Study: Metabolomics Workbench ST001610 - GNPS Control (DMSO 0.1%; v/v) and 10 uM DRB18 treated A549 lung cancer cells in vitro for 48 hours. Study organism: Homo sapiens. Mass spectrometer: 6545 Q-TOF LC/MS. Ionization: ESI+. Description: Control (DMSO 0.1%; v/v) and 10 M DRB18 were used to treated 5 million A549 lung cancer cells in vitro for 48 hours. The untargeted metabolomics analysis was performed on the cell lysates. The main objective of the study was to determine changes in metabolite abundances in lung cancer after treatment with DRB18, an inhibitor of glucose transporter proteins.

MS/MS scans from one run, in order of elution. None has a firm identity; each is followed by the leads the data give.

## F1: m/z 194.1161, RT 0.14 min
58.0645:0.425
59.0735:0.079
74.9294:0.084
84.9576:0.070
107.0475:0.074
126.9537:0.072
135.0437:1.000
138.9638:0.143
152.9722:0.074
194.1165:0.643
By mass alone: 58.0645 C3H8N+.

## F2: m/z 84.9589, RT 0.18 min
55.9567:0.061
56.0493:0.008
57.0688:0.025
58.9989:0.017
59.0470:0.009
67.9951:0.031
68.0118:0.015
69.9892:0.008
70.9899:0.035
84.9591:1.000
Unknown.

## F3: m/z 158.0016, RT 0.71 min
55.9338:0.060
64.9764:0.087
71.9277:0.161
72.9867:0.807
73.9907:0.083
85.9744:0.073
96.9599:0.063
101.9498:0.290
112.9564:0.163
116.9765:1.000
Likely inorganic or metal-containing ion. Estimated probability 0.80.

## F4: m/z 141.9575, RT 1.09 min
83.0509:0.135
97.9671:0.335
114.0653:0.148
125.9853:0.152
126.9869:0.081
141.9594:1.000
Losses from the precursor: CO2 to 97.9671.

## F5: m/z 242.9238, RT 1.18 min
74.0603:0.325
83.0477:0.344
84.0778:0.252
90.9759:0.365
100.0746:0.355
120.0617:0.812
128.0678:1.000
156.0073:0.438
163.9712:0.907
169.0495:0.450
No annotation.

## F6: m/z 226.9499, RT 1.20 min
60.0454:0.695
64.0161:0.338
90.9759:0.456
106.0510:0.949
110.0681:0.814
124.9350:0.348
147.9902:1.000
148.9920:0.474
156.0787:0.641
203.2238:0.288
Not annotated.

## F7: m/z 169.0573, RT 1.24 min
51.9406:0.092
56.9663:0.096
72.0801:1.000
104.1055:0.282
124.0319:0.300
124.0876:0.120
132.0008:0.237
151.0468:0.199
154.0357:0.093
Losses from the precursor: H2O to 151.0468. By mass alone: 72.0801 C4H10N+.

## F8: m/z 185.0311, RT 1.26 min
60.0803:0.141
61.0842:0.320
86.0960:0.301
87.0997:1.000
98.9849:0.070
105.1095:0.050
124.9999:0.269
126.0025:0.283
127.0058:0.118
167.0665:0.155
Unassigned.

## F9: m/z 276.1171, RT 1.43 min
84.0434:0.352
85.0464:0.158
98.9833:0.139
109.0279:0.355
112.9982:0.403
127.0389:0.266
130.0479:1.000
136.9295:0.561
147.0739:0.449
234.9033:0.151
Losses from the precursor: C5H7NO3 to 147.0739.

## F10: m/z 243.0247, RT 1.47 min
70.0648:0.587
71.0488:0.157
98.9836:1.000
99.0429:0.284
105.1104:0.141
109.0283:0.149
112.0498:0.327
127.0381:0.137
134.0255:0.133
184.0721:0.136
No annotation.

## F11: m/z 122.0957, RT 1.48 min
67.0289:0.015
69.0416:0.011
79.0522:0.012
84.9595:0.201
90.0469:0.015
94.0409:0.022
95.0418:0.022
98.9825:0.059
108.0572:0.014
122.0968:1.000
Best ion formula, uncertain: C8H12N+.

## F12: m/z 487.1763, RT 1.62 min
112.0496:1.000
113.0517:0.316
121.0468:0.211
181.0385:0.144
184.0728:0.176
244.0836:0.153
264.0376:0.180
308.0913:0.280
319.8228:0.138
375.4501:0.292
By mass alone: 112.0496 C4H6N3O+.

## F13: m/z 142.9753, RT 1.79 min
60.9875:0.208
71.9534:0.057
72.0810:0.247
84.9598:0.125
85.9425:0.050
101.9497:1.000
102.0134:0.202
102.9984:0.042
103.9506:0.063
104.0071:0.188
Likely inorganic or metal-containing ion. Estimated probability 0.80.

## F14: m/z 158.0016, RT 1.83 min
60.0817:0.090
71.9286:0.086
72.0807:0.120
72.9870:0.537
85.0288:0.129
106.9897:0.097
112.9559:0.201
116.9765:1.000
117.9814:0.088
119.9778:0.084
Not annotated.

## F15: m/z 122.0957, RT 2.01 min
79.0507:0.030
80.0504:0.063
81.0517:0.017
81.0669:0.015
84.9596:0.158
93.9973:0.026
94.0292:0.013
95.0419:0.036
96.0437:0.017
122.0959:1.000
By mass alone: 80.0504 C5H6N+.

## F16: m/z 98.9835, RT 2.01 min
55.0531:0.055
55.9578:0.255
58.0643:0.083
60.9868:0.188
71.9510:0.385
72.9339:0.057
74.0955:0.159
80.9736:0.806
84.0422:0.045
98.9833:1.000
Losses from the precursor: H2O to 80.9736.

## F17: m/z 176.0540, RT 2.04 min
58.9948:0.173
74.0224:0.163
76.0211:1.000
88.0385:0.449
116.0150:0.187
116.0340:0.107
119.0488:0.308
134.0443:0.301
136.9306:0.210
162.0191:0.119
By mass alone: 116.0340 C4H6NO3+, 88.0385 C3H6NO2+.

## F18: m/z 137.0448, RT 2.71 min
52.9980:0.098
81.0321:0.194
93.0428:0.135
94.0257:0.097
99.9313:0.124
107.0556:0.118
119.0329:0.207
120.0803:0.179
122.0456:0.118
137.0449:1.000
Losses from the precursor: H2O to 119.0329.

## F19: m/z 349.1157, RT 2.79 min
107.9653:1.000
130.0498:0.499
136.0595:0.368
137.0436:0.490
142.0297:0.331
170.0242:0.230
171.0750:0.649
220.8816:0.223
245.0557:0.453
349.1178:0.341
By mass alone: 130.0498 C5H8NO3+.

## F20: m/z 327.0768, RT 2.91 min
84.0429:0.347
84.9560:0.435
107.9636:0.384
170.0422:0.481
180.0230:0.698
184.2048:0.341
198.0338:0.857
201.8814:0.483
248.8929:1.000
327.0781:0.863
Losses from the precursor: C5H7NO3 to 198.0338.

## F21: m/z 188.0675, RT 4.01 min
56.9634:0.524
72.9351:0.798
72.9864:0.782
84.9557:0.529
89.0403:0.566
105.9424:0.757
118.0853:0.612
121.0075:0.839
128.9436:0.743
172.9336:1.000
Unassigned.

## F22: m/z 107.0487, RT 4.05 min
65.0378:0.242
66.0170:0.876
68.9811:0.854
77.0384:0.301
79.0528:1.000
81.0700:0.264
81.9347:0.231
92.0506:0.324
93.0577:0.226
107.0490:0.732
Best ion formula, uncertain: C7H7O+. This spectrum alone may not be enough to confirm it.

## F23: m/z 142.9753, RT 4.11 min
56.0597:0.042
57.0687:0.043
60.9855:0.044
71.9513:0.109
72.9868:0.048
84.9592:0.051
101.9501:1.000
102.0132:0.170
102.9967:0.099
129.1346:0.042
Likely inorganic or metal-containing ion. Estimated probability 0.80.

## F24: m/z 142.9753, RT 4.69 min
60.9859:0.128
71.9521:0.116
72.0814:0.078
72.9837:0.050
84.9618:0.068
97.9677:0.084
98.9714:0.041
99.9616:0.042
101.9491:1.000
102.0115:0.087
Likely inorganic or metal-containing ion. Estimated probability 0.80.

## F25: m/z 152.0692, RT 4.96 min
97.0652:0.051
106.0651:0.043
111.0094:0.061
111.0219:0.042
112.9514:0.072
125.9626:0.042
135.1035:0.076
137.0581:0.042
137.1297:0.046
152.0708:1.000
By mass alone: 106.0651 C7H8N+, 97.0652 C6H9O+.

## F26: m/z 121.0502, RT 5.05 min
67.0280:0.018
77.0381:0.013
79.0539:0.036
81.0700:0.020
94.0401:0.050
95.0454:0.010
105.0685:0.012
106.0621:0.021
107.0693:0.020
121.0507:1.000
Tentatively Purine, c1ncc2nc[nH]c2n1 (C5H4N4, [M+H]+).

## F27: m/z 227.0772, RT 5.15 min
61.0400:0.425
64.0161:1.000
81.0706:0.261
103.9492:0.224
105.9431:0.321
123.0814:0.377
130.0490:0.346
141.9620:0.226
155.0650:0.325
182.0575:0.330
By mass alone: 130.0490 C5H8NO3+.

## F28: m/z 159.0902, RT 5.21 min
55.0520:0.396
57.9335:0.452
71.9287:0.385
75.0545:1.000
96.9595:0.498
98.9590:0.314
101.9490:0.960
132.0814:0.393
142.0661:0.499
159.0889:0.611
No annotation.

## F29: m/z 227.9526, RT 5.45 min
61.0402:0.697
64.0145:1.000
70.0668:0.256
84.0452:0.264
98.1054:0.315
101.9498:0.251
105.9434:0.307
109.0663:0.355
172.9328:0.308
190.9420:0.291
Not annotated.

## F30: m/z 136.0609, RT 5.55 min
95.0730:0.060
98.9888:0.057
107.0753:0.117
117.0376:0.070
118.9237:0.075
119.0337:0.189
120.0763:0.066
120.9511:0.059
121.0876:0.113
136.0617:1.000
Best ion formula, uncertain: C4H10NO4+.

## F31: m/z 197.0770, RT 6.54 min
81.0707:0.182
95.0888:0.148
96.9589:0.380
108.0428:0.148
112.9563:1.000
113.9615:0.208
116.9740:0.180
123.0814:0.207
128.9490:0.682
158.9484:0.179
By mass alone: 81.0707 C6H9+.

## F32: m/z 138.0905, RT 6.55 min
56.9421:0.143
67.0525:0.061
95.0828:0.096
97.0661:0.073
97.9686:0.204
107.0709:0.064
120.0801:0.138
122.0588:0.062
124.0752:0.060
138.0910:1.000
Losses from the precursor: H2O to 120.0801. By mass alone: 120.0801 C8H10N+, 107.0709 C4H11O3+. Possible markers: 120.0801 (phenylalanine immonium).

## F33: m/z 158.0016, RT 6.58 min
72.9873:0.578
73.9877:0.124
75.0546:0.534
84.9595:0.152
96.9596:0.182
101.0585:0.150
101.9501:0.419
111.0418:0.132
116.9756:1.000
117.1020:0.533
No confident match or formula.

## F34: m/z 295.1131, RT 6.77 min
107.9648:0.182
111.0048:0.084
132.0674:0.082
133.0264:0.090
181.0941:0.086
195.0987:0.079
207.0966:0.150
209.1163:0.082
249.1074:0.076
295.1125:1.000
Losses from the precursor: CH2O2 to 249.1074.
